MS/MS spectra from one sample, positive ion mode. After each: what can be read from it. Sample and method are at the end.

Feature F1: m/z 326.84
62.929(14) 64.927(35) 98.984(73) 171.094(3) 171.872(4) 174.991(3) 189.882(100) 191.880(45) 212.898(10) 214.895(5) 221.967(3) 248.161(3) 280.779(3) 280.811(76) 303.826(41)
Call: Reads as inorganic or metal-containing ion. It comes off at 7.0 min.

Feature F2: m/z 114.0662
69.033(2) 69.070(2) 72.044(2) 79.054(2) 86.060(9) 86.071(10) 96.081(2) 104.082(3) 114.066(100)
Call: Low-mass fragments fit 86.071 C3H8N3+, 86.060 C4H8NO+, 72.044 C3H6NO+, 69.070 C5H9+, 69.033 C4H5O+. No formula scored well. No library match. It comes off at 7.0 min.

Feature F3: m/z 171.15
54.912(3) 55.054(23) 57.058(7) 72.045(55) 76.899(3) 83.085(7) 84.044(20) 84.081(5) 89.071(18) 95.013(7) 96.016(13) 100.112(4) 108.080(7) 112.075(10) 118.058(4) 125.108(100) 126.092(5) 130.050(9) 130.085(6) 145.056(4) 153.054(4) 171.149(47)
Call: Low-mass fragments fit 125.108 C7H13N2+, 89.071 C3H9N2O+, 84.081 C5H10N+, 84.044 C4H6NO+, 83.085 C6H11+, 72.045 C3H6NO+, 55.054 C4H7+. No formula scored well. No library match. It comes off at 7.0 min.

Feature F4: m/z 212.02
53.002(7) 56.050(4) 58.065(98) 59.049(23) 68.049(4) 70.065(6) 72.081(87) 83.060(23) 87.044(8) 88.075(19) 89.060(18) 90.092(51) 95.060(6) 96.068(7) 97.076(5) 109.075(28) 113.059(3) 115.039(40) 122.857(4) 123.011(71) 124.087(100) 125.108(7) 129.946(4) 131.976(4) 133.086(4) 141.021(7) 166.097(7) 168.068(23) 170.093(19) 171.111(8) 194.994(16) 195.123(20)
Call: Low-mass fragments fit 95.060 C5H7N2+, 88.075 C4H10NO+. No formula scored well. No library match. It comes off at 7.0 min.

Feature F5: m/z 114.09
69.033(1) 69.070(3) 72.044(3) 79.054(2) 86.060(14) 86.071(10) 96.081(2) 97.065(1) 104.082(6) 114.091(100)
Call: Low-mass fragments fit 97.065 C6H9O+, 96.081 C6H10N+, 86.071 C3H8N3+, 86.060 C4H8NO+, 72.044 C3H6NO+, 69.070 C5H9+, 69.033 C4H5O+. No formula scored well. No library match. It comes off at 7.0 min.

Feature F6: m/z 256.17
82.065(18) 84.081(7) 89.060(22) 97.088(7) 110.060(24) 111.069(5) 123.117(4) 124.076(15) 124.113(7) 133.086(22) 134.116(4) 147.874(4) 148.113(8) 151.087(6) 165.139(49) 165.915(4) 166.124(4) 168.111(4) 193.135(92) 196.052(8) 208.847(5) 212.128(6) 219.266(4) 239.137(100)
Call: Low-mass fragments fit 110.060 C6H8NO+, 84.081 C5H10N+, 82.065 C5H8N+. No formula scored well. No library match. It comes off at 7.0 min.

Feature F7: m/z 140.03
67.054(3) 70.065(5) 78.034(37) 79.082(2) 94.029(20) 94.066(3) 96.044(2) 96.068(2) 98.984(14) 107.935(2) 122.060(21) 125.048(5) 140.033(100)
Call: Low-mass fragments fit 67.054 C5H7+. No formula scored well. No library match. It comes off at 7.0 min.

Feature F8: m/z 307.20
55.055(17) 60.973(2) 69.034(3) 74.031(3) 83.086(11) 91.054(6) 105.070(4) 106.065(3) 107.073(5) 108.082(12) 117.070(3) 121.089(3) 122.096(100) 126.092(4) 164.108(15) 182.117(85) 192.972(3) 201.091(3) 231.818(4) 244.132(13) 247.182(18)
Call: Low-mass fragments fit 91.054 C7H7+, 83.086 C6H11+. No formula scored well. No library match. It comes off at 7.0 min.

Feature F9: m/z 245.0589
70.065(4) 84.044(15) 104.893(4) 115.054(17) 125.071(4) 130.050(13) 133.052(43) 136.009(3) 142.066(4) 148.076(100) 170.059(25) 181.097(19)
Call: Low-mass fragments fit 130.050 C5H8NO3+, 115.054 C9H7+, 84.044 C4H6NO+. No formula scored well. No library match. It comes off at 7.0 min.

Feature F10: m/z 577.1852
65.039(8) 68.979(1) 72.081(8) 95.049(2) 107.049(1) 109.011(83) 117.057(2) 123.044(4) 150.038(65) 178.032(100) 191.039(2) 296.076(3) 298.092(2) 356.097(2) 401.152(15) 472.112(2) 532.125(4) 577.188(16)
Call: Low-mass fragments fit 72.081 C4H10N+, 65.039 C5H5+. No formula scored well. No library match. It comes off at 7.1 min.

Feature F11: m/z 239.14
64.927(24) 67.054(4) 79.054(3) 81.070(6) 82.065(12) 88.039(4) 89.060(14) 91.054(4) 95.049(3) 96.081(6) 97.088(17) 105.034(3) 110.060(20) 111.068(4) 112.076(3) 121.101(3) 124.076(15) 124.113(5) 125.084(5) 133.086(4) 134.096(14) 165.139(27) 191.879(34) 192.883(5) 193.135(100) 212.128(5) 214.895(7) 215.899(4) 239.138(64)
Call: Low-mass fragments fit 134.096 C9H12N+, 96.081 C6H10N+, 89.060 C4H9O2+, 82.065 C5H8N+, 81.070 C6H9+. No formula scored well. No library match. It comes off at 7.1 min.

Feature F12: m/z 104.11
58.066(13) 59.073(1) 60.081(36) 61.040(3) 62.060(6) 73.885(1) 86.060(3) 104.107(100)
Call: No formula scored well. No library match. It comes off at 7.1 min.

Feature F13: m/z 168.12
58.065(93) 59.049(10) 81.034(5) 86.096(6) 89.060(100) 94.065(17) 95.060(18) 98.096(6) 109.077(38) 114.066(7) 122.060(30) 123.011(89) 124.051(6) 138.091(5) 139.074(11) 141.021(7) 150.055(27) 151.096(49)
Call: No formula scored well. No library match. It comes off at 7.1 min.

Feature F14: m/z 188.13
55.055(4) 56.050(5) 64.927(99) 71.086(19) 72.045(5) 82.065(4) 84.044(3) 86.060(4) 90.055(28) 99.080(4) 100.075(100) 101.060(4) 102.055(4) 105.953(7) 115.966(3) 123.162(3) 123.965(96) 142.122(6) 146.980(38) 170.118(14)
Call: Low-mass fragments fit 170.118 C9H16NO2+, 72.045 C3H6NO+, 71.086 C5H11+. No formula scored well. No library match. It comes off at 7.1 min.

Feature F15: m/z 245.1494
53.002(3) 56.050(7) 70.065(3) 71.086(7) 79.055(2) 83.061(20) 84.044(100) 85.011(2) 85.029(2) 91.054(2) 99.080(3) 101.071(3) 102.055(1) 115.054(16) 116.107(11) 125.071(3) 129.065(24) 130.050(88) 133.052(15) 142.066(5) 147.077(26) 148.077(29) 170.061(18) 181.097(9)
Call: Low-mass fragments fit 147.077 C5H11N2O3+, 130.050 C5H8NO3+, 116.107 C6H14NO+, 84.044 C4H6NO+, 83.061 C4H7N2+, 71.086 C5H11+, 56.050 C3H6N+. No formula scored well. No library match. It comes off at 7.1 min.

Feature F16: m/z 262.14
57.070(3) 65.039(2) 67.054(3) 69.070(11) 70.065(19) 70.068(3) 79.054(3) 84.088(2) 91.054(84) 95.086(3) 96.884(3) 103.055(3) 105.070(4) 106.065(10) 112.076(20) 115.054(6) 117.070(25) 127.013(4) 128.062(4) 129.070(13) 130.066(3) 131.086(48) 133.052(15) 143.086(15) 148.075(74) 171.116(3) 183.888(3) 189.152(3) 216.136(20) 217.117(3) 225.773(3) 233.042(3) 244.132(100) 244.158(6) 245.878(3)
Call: Low-mass fragments fit 112.076 C6H10NO+, 106.065 C7H8N+, 91.054 C7H7+, 70.065 C4H8N+, 69.070 C5H9+. No formula scored well. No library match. It comes off at 7.1 min.

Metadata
Organism: Homo sapiens
Acquired on: Q Exactive
Extract: chloroform/methanol/water (1:3:1)
Material: urine
Method: pHILIC, Q Exactive, positive mode MS/MS
Clinical group: resistant hypertension patients
Smoking: ExSmoker
Dataset: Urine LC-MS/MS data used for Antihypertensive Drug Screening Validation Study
